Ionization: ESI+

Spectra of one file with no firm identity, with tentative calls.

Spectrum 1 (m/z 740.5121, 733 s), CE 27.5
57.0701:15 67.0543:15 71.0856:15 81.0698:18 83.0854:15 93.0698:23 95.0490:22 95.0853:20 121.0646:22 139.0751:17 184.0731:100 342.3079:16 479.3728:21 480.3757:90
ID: Ion formula probably C41H73NO8P+. What was isolated is the M+2 isotope of that ion.

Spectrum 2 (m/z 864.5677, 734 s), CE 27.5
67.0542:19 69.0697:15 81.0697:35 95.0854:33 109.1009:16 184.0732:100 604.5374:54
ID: By mass alone: 109.1009 C8H13+, 95.0854 C7H11+, 81.0697 C6H9+, 69.0697 C5H9+, 67.0542 C5H7+. No confident formula. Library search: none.

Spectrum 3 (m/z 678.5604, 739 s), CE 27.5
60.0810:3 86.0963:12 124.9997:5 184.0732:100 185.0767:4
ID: Probably SM 32:0;O2, C37H77N2O6P, as [M+H]+. What was isolated is the M+1 isotope of that ion.

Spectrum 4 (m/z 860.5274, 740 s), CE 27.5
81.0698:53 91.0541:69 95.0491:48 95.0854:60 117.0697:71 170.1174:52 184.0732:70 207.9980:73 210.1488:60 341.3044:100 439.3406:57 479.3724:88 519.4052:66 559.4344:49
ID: By mass alone: 170.1174 C9H16NO2+, 117.0697 C9H9+, 95.0854 C7H11+, 95.0491 C6H7O+, 91.0541 C7H7+, 81.0698 C6H9+. No confident formula. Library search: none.

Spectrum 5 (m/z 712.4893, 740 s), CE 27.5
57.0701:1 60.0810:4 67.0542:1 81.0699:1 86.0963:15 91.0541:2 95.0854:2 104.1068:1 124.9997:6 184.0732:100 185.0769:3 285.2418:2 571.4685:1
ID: Ion formula probably C39H71NO8P+. Class: Glycerophospholipids.
Annotated peaks: 124.9997 = C2H6O4P+; 86.0963 = C5H12N+

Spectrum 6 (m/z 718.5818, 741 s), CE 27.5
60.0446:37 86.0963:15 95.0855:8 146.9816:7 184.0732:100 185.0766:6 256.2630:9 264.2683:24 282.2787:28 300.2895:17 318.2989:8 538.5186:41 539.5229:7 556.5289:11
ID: Losses from the precursor: C6H10O5 to 556.5289, C6H12O6 to 538.5186. By mass alone: 95.0855 C7H11+, 86.0963 C5H12N+, 60.0446 C2H6NO+. No confident formula. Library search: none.

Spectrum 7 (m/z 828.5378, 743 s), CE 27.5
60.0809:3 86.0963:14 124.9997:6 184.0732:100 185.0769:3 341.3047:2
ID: Ion formula probably C44H79NO11P+. Class: Glycerophospholipids.
Annotated peaks: 124.9997 = C2H6O4P+; 86.0963 = C5H12N+

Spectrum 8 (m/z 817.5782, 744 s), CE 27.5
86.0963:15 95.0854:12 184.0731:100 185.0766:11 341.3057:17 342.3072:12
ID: By mass alone: 95.0854 C7H11+, 86.0963 C5H12N+. No confident formula. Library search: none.

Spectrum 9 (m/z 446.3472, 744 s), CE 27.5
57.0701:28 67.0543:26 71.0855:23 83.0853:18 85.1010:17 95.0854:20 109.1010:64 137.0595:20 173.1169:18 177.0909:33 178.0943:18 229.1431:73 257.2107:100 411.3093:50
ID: Ion formula probably C24H48NO6+.
Annotated peaks: 411.3093 = C24H43O5+ (H2O + NH3 lost); 257.2107 = C15H29O3+ (C9H19NO3 lost); 229.1431 = C12H21O4+; 177.0909 = C11H13O2+; 173.1169 = C9H17O3+; 137.0595 = C8H9O2+; 109.1010 = C8H13+; 95.0854 = C7H11+; 85.1010 = C6H13+; 83.0853 = C6H11+; 71.0855 = C5H11+; 67.0543 = C5H7+; 57.0701 = C4H9+

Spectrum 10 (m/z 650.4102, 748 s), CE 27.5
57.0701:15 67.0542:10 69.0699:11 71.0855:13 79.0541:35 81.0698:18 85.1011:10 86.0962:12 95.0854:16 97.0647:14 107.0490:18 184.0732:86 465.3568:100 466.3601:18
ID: By mass alone: 107.0490 C7H7O+, 97.0647 C6H9O+, 95.0854 C7H11+, 86.0962 C5H12N+, 85.1011 C6H13+, 81.0698 C6H9+, 79.0541 C6H7+, 71.0855 C5H11+, 69.0699 C5H9+, 67.0542 C5H7+, 57.0701 C4H9+. No confident formula. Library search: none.

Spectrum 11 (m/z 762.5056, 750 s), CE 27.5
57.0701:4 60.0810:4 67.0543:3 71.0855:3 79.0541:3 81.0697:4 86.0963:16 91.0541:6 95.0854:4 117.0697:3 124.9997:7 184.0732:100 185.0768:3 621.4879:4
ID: Ion formula probably C41H74NNaO8P+. This scan alone may not settle the call.
Annotated peaks: 95.0854 = C7H11+; 91.0541 = C7H7+; 86.0963 = C5H12N+; 81.0697 = C6H9+

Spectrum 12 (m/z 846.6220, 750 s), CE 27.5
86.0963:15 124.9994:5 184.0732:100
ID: Likely formula C46H88NO10P ([M+H]+, ion C46H89NO10P+). Class: Glycerophospholipids.
Annotated peaks: 124.9994 = C2H6O4P+; 86.0963 = C5H12N+

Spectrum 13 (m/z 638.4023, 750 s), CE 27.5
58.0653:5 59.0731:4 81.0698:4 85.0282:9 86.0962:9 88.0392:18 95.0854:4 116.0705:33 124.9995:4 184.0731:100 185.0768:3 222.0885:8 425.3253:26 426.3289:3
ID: Ion formula probably C31H61NO10P+. Class: Glycerophospholipids.
Annotated peaks: 425.3253 = C25H45O5+; 222.0885 = C8H17NO4P+; 116.0705 = C5H10NO2+; 95.0854 = C7H11+; 88.0392 = C3H6NO2+; 86.0962 = C5H12N+; 85.0282 = C4H5O2+; 58.0653 = C3H8N+

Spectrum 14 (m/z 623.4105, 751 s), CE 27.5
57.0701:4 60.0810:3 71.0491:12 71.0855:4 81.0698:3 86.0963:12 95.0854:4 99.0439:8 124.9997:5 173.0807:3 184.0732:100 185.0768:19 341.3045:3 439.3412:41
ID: By mass alone: 99.0439 C5H7O2+, 86.0963 C5H12N+, 71.0491 C4H7O+. No confident formula. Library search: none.

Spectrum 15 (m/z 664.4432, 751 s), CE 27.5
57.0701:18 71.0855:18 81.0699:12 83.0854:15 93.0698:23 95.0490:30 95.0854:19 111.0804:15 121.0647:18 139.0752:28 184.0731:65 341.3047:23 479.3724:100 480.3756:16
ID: By mass alone: 139.0752 C8H11O2+, 121.0647 C8H9O+, 111.0804 C7H11O+, 95.0854 C7H11+, 95.0490 C6H7O+, 93.0698 C7H9+, 83.0854 C6H11+, 81.0699 C6H9+, 71.0855 C5H11+, 57.0701 C4H9+. Ranked ion formulas (unconfirmed): C37H62NO9+ 0.14. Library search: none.

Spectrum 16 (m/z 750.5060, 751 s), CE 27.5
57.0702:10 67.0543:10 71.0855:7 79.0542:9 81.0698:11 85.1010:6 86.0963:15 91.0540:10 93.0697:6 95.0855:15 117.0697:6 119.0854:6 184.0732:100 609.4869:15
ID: Ion formula probably C40H74NNaO8P+. Another ion of the same compound would help confirm this.
Annotated peaks: 609.4869 = C36H68NO4P+•; 119.0854 = C9H11+; 117.0697 = C9H9+; 95.0855 = C7H11+; 93.0697 = C7H9+; 91.0540 = C7H7+; 86.0963 = C5H12N+; 85.1010 = C6H13+; 81.0698 = C6H9+; 79.0542 = C6H7+; 71.0855 = C5H11+; 67.0543 = C5H7+; 57.0702 = C4H9+

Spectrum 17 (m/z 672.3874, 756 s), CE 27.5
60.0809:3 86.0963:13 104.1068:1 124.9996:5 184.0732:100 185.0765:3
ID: A weak lead: PC 26:5;O2, C34H58NO10P, [M+H]+.
Annotated peaks: 124.9996 = C2H6O4P+; 86.0963 = C5H12N+

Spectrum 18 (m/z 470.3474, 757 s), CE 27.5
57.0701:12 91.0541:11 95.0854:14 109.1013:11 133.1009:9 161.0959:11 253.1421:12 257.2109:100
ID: Ion formula probably C26H48NO6+.
Annotated peaks: 257.2109 = C15H29O3+; 253.1421 = C14H21O4+; 161.0959 = C11H13O+; 133.1009 = C10H13+; 109.1013 = C8H13+; 95.0854 = C7H11+; 91.0541 = C7H7+; 57.0701 = C4H9+

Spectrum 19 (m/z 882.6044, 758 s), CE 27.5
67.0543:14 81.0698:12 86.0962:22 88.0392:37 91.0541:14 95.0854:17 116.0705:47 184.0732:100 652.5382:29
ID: By mass alone: 116.0705 C5H10NO2+, 95.0854 C7H11+, 91.0541 C7H7+, 88.0392 C3H6NO2+, 86.0962 C5H12N+, 81.0698 C6H9+, 67.0543 C5H7+. No confident formula. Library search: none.

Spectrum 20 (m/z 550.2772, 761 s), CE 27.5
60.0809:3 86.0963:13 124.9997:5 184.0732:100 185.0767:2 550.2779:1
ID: Ranked ion formulas (unconfirmed): C25H45NO10P+ 0.71; C30H41NNaO7+ 0.14. Top candidate: [M+H]+ of C25H44NO10P. If C25H45NO10P+: peaks explained: 124.9997 C2H6O4P+, 86.0963 C5H12N+. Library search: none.

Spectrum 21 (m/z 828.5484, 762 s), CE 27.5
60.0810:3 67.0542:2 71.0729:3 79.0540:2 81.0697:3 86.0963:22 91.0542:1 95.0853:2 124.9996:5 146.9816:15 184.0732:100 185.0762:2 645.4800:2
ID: Ion formula probably C46H80NNaO8P+. Class: Glycerophospholipids. Another ion of the same compound would help confirm this.
Annotated peaks: 146.9816 = C2H5NaO4P+; 86.0963 = C5H12N+

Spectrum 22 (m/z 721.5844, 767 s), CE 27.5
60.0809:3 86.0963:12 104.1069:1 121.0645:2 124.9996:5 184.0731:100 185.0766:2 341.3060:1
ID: Ranked ion formulas (unconfirmed): C39H82N2O7P+ 0.85. Top candidate: [M+H]+ of C39H81N2O7P. If C39H82N2O7P+: peaks explained: 124.9996 C2H6O4P+, 86.0963 C5H12N+. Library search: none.

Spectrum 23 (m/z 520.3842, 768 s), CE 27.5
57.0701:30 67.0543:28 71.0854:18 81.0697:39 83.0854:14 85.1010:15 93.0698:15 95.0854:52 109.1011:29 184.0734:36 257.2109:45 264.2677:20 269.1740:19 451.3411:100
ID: Ranked ion formulas (unconfirmed): C27H54NO8+ 0.69. If C27H54NO8+: peaks explained: 269.1740 C15H25O4+, 264.2677 C18H34N+, 257.2109 C15H29O3+, 109.1011 C8H13+, 95.0854 C7H11+, 93.0698 C7H9+, 85.1010 C6H13+, 83.0854 C6H11+, 81.0697 C6H9+, 71.0854 C5H11+, 67.0543 C5H7+, 57.0701 C4H9+. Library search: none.

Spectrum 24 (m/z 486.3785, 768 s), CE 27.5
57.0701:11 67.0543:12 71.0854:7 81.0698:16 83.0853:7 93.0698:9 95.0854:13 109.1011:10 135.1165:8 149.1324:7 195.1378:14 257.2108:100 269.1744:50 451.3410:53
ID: Ion formula probably C27H52NO6+.
Annotated peaks: 451.3410 = C27H47O5+ (H2O + NH3 lost); 269.1744 = C15H25O4+; 257.2108 = C15H29O3+; 195.1378 = C12H19O2+; 149.1324 = C11H17+; 135.1165 = C10H15+; 109.1011 = C8H13+; 95.0854 = C7H11+; 93.0698 = C7H9+; 83.0853 = C6H11+; 81.0698 = C6H9+; 71.0854 = C5H11+; 67.0543 = C5H7+; 57.0701 = C4H9+

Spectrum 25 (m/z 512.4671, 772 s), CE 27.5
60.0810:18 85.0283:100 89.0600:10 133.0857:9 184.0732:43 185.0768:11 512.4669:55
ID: By mass alone: 133.0857 C6H13O3+, 89.0600 C4H9O2+, 85.0283 C4H5O2+, 60.0810 C3H10N+. No confident formula. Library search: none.

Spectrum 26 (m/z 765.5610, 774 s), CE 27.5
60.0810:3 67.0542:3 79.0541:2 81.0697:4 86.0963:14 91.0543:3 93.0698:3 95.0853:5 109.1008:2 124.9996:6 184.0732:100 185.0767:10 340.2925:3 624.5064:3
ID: Probably PC O-36:6, C44H78NO7P, as [M+H]+. What was isolated is the M+1 isotope of that ion.

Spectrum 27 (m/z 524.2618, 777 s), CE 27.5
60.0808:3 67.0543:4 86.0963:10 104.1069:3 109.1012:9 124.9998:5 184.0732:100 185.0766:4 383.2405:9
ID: By mass alone: 109.1012 C8H13+, 86.0963 C5H12N+. Ranked ion formulas (unconfirmed): C28H39NNaO7+ 0.24. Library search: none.

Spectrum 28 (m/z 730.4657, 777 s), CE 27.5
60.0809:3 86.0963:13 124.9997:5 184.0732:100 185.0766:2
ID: Likely formula C38H68NO10P ([M+H]+, ion C38H69NO10P+). Class: Glycerophospholipids.
Annotated peaks: 124.9997 = C2H6O4P+; 86.0963 = C5H12N+

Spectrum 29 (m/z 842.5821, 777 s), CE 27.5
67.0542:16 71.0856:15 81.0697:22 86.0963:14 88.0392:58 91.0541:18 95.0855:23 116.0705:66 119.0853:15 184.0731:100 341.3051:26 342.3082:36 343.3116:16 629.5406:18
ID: By mass alone: 119.0853 C9H11+, 116.0705 C5H10NO2+, 95.0855 C7H11+, 91.0541 C7H7+, 88.0392 C3H6NO2+, 86.0963 C5H12N+, 81.0697 C6H9+, 71.0856 C5H11+, 67.0542 C5H7+. No confident formula. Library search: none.
